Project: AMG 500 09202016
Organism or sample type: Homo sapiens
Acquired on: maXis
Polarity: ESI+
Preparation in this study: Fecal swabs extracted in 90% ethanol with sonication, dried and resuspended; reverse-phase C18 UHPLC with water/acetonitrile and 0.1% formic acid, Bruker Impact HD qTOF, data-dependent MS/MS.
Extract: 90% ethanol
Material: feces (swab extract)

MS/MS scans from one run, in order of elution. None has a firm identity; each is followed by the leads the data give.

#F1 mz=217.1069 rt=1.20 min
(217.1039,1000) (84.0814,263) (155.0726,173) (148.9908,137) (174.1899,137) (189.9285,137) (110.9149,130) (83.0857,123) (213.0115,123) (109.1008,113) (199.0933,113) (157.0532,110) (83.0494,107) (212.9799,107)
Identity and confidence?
Small ions: 109.1008 C8H13+, 84.0814 C5H10N+, 83.0857 C6H11+. Often a marker: 84.0814 (lysine or pipecolate immonium); isomers are possible.

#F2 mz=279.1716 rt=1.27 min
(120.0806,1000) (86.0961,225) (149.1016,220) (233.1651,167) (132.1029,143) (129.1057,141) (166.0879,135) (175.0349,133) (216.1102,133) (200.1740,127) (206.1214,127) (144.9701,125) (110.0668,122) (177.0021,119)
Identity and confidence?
Likely formula C15H22N2O3 ([M+H]+, ion C15H23N2O3+). Some main peaks are unassigned, so the spectrum may be mixed.

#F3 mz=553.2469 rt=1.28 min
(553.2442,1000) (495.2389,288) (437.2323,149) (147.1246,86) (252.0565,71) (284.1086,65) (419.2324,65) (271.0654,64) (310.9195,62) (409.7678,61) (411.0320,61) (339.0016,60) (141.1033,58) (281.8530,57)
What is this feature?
Small ions: 147.1246 C5H15N4O+, 141.1033 C7H13N2O+.

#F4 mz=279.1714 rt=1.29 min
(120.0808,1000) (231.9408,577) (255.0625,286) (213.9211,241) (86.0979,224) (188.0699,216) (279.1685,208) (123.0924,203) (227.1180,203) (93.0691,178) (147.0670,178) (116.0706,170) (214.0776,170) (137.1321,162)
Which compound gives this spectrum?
Tentative composition C15H23N2O3+.

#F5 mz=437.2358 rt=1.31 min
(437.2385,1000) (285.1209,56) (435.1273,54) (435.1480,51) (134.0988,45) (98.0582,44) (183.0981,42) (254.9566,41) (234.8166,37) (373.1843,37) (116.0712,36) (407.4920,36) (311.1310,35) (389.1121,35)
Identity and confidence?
Tentative composition C18H38NaO10+. This ion alone may not settle the call.

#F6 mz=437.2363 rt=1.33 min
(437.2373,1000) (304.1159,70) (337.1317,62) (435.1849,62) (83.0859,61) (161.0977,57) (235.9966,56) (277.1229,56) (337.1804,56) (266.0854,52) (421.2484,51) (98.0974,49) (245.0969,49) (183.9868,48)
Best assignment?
Tentative composition C18H38NaO10+. This ion alone may not settle the call.

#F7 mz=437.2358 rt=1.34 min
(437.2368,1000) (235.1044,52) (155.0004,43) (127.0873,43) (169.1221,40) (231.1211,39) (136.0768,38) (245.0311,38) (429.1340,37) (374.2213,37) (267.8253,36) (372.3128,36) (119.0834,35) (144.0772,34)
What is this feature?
Tentative composition C18H38NaO10+. This ion alone may not settle the call.

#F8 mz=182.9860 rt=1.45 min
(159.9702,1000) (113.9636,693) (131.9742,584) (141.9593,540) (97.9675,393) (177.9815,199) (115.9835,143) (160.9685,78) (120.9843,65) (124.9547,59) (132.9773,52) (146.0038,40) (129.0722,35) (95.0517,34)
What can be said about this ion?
Reads as inorganic or metal-containing ion. Estimated probability 0.80.

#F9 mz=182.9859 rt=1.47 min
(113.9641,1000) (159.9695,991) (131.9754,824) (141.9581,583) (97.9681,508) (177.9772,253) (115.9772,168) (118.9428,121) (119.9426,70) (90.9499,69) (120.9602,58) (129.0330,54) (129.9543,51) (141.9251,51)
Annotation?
Reads as inorganic or metal-containing ion. Estimated probability 0.80.

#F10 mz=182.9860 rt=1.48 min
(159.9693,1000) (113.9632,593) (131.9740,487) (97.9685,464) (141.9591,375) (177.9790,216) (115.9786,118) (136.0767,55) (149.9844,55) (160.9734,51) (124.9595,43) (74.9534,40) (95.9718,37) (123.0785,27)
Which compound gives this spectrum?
Reads as inorganic or metal-containing ion. Estimated probability 0.80.

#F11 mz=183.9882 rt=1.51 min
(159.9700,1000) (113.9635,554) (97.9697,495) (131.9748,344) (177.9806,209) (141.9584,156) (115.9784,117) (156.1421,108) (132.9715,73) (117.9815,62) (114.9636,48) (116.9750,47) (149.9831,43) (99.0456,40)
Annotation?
Reads as inorganic or metal-containing ion. Estimated probability 0.80.

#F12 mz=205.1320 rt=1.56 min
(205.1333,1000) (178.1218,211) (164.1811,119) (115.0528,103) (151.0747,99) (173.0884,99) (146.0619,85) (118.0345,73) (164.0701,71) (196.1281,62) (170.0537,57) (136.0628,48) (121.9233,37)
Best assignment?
Ion formula C10H18N2NaO+; adduct and structure open. This scan alone may not settle the call.

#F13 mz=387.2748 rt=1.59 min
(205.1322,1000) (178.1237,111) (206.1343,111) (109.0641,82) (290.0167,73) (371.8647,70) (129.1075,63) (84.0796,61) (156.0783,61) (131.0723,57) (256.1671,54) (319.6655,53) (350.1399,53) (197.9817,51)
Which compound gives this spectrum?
Ion formula C20H36N4NaO2+; adduct and structure open. This scan alone may not settle the call. Estimated probability 0.96.
Fragment ions: 256.1671 C15H23NNaO+; 205.1322 C10H18N2NaO+; 178.1237 C11H16NO+

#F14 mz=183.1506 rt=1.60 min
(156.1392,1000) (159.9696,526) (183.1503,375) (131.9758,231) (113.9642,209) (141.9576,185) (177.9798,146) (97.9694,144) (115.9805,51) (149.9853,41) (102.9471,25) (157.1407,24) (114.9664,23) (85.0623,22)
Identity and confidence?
Likely formula C10H18N2O ([M+H]+, ion C10H19N2O+). Some main peaks are unassigned, so the spectrum may be mixed.

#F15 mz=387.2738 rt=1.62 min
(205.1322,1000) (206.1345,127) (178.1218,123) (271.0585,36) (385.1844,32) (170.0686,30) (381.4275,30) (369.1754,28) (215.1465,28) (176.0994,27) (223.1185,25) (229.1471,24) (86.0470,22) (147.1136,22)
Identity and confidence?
Tentative composition C20H36N4NaO2+. This scan alone may not settle the call. Estimated probability 0.76.
Fragment ions: 205.1322 C10H18N2NaO+

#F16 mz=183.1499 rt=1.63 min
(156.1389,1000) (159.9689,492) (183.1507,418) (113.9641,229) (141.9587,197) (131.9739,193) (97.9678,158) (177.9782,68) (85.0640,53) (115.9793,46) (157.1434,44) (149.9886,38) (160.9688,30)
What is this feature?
Likely formula C10H18N2O ([M+H]+, ion C10H19N2O+).

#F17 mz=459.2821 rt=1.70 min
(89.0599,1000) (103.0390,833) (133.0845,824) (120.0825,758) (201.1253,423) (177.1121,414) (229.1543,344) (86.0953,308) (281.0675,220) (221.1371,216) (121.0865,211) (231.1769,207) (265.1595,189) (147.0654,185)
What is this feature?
Small ions: 103.0390 C4H7O3+, 89.0599 C4H9O2+. Often a marker: 89.0599 (polyethylene glycol unit); isomers are possible.

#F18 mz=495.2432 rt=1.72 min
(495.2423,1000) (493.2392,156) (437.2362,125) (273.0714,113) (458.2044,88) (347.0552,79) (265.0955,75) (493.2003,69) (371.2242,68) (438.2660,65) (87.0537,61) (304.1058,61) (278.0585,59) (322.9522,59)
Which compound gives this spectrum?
Tentative composition C20H40NaO12+. This scan alone may not settle the call.

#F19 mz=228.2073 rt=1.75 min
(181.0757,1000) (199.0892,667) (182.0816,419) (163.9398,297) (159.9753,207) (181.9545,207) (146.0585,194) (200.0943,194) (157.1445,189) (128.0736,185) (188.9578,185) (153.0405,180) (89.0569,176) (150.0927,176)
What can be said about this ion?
Small ions: 157.1445 C7H17N4+.

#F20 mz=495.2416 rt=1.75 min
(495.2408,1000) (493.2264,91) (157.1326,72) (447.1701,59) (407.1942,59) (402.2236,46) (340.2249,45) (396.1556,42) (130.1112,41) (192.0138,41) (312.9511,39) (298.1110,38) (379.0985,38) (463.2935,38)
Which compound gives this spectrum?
Tentative composition C20H40NaO12+. This scan alone may not settle the call.

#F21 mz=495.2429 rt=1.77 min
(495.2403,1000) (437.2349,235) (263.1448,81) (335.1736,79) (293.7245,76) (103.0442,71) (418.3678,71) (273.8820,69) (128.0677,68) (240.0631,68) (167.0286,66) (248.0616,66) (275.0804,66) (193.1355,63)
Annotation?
Tentative composition C20H40NaO12+. This scan alone may not settle the call.

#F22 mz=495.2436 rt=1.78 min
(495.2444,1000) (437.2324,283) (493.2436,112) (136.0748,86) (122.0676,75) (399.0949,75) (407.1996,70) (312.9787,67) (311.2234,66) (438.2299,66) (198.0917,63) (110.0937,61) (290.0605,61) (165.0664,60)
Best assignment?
Tentative composition C20H40NaO12+. This scan alone may not settle the call.

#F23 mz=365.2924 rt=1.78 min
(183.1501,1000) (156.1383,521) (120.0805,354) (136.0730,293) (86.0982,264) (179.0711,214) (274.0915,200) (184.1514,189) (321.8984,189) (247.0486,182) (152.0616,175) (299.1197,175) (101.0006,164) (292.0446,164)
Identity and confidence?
Tentative composition C20H37N4O2+. This scan alone may not settle the call. Some main peaks are unassigned, so the spectrum may be mixed.

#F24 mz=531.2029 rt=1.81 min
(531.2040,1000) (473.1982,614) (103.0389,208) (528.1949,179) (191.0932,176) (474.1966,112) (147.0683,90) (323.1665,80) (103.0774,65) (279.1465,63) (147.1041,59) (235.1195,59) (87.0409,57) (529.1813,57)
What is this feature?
Small ions: 103.0389 C4H7O3+.

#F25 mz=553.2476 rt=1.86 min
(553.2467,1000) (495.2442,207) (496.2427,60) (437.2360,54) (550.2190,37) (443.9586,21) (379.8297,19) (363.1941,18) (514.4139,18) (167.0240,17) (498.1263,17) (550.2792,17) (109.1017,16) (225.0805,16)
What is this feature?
Small ions: 109.1017 C8H13+.

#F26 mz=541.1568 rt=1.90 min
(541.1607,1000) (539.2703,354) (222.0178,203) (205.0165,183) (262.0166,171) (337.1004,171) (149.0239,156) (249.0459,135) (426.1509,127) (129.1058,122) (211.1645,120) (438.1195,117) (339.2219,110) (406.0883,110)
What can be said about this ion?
Unknown.

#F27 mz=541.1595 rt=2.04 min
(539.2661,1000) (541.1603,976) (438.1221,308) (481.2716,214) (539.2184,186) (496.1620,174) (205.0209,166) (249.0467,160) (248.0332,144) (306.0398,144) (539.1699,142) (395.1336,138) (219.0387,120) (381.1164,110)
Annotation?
Unassigned.

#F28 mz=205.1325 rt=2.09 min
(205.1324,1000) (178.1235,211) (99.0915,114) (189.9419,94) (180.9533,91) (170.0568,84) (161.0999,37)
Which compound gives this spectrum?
Tentative composition C10H18N2NaO+. This scan alone may not settle the call.

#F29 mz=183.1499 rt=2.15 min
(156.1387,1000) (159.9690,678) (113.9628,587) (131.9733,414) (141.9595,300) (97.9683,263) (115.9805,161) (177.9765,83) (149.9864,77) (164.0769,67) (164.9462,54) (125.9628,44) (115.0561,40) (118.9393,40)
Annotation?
Likely formula C10H18N2O ([M+H]+, ion C10H19N2O+). Some main peaks are unassigned, so the spectrum may be mixed.
